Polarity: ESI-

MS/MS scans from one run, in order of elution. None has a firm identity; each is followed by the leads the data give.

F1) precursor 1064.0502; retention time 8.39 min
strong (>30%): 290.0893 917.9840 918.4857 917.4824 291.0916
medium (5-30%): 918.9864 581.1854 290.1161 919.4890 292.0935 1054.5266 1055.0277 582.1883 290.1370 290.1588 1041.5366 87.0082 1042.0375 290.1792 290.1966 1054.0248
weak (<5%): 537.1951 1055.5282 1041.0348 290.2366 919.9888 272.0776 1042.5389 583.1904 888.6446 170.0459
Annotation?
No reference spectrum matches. Formula: undetermined. Mass differences fit C6H10O4 to 917.9840. The spectrum may be mixed.

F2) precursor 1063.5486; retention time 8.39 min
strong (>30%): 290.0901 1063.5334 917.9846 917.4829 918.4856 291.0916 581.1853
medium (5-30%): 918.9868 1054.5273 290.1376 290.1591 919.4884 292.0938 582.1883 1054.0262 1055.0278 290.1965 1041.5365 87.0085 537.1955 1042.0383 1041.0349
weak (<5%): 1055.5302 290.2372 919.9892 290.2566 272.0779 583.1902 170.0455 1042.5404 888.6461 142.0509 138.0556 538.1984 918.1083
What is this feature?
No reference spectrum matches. Formula: undetermined. Mass differences fit C6H10O4 to 917.4829. The spectrum may be mixed.

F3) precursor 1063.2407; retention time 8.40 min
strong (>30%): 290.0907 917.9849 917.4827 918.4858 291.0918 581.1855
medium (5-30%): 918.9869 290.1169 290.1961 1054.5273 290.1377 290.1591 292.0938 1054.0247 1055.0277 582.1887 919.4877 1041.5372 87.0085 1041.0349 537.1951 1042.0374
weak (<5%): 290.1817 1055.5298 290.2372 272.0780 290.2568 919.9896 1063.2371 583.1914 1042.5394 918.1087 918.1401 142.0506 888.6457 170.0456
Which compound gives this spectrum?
Likely multiply charged ion. Another ion of the same compound would help confirm this. The spectrum may be mixed.

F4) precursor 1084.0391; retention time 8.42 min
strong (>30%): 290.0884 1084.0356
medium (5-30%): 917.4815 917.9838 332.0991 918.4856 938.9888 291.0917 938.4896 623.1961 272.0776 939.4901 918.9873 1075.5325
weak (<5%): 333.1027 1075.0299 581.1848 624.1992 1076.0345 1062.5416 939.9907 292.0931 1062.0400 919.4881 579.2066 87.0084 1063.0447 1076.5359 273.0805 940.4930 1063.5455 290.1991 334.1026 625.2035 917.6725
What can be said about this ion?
Likely multiply charged ion. Another ion of the same compound would help confirm this. The spectrum may be mixed.

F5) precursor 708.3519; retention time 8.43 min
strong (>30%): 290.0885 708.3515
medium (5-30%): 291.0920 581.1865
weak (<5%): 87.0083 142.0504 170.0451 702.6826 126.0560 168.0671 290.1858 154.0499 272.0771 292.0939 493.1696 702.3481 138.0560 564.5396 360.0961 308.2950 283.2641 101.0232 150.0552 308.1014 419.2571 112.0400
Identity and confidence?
Likely multiply charged ion. Another ion of the same compound would help confirm this. The spectrum may be mixed.

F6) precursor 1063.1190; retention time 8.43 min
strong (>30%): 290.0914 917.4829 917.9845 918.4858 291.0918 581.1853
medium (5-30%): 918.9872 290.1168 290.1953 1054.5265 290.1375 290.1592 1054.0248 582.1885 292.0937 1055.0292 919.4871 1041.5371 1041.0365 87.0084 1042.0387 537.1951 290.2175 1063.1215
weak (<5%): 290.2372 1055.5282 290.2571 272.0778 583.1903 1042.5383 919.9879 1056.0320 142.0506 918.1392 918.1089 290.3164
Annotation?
Likely multiply charged ion. Another ion of the same compound would help confirm this. The spectrum may be mixed.

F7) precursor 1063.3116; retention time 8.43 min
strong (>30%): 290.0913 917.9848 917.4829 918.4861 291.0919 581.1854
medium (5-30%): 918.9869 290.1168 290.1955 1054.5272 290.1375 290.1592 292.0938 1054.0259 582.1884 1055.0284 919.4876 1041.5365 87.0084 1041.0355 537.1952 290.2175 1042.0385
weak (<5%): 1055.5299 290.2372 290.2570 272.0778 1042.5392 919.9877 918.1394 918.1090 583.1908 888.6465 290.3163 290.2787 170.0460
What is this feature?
Likely multiply charged ion. Another ion of the same compound would help confirm this. The spectrum may be mixed.

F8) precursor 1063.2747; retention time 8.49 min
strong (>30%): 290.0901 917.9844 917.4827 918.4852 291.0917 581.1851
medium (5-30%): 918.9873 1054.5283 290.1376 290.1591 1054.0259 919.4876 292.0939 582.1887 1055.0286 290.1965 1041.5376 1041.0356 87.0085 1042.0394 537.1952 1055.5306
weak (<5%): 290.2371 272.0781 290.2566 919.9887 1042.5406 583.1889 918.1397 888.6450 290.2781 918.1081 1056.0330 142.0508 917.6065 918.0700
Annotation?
Likely multiply charged ion. Another ion of the same compound would help confirm this. The spectrum may be mixed.

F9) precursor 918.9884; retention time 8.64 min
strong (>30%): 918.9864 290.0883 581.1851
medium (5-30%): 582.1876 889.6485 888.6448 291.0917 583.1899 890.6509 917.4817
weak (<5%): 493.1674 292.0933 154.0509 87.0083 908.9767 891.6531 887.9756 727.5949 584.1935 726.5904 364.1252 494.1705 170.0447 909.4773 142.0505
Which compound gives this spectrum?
Likely multiply charged ion. Another ion of the same compound would help confirm this. The spectrum may be mixed.

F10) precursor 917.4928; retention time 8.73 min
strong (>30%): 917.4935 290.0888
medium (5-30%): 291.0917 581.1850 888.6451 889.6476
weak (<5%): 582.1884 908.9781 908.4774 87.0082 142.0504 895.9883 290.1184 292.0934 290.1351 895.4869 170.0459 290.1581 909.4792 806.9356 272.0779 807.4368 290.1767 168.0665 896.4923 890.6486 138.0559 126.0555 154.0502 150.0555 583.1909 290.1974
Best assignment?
Likely multiply charged ion. Another ion of the same compound would help confirm this. The spectrum may be mixed.

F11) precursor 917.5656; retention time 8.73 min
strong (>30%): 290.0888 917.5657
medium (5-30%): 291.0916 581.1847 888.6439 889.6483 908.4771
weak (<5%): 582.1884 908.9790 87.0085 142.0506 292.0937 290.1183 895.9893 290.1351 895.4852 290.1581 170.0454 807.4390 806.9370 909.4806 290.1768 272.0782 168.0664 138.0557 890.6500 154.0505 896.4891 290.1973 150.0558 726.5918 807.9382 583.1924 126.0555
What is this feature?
Likely multiply charged ion. Another ion of the same compound would help confirm this. The spectrum may be mixed.

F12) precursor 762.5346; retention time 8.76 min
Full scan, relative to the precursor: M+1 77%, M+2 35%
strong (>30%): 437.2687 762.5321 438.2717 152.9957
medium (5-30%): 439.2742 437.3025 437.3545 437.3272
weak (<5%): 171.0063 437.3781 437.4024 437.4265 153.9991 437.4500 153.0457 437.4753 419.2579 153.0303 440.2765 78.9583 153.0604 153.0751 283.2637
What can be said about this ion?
C40H77NO10P-; most likely C40H78NO10P as [M-H]-. No structure assigned.
Peak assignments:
152.9957 C3H6O5P-
171.0063 C3H8O6P-
437.2687 C21H42O7P-
437.3025 C22H46O6P-
437.3272 C26H45O5-
762.5321 C40H77NO10P- precursor
Chance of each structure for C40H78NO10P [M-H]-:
LNAPS 18:0/N-16:0, CCCCCCCCCCCCCCCCCC(=O)OCC(O)COP(=O)(O)OCC(NC(=O)CCCCCCCCCCCCCCC)C(=O)O, p=0.21
something else, p=0.79

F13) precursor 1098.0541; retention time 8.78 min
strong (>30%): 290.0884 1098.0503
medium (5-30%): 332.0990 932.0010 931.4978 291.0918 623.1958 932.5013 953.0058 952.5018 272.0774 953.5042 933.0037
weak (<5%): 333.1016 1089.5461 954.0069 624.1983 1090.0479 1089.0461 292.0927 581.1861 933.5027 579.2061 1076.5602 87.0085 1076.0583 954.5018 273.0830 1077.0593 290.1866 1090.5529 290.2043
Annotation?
Likely multiply charged ion. Another ion of the same compound would help confirm this. The spectrum may be mixed.

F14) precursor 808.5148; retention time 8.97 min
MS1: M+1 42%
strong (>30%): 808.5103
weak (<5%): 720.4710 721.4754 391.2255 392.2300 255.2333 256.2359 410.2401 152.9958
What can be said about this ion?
The ion is C44H75NO10P-.

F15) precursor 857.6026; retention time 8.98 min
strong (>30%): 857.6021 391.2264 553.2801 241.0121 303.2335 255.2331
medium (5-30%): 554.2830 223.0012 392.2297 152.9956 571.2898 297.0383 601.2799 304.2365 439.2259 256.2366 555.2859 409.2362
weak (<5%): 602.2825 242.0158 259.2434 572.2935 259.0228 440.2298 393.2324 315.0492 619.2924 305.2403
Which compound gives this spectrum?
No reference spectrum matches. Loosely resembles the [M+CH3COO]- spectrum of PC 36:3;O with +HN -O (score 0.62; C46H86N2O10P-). Formula: undetermined. The spectrum may be mixed.

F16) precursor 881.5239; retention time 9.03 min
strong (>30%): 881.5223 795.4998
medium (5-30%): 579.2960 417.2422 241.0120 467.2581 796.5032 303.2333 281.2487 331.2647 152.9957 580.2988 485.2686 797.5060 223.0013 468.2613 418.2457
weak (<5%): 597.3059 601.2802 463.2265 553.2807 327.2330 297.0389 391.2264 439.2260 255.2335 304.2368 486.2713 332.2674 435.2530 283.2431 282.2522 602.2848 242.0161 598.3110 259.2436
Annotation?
Tentative composition C47H78O13P-.
Peak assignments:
152.9957 C3H6O5P-
223.0013 C6H8O7P-
241.0120 C6H10O8P-
255.2335 C16H31O2-
281.2487 C18H33O2-
283.2431 C21H31-
303.2333 C20H31O2-
331.2647 C22H35O2-
485.2686 C25H42O7P-
553.2807 C25H46O11P-
579.2960 C27H48O11P-
597.3059 C27H50O12P-
601.2802 C29H46O11P-
881.5223 C47H78O13P- precursor
